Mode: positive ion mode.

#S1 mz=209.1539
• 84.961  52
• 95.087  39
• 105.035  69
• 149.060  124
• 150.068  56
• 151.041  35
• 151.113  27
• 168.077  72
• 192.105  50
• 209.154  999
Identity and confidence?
The ion is C13H21O2+. This scan alone may not settle the call. Retention time: 4.5 min.

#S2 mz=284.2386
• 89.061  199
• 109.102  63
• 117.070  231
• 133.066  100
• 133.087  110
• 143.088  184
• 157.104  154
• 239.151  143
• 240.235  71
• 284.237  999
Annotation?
Ion formula probably C20H30N+. This scan alone may not settle the call. Retention time: 4.5 min.

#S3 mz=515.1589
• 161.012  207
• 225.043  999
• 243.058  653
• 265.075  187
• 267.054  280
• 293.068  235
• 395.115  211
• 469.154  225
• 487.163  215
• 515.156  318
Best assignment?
Neutral losses: CO to 487.163, CH2O2 to 469.154. No confident formula. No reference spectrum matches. Retention time: 4.7 min.

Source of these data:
Listed for the study as a whole: Homo sapiens, environmental samples
Acquired on: Orbitrap (Q-Exactive)
Study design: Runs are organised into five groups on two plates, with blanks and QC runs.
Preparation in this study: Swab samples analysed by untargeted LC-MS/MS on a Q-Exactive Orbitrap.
This injection: material: swab
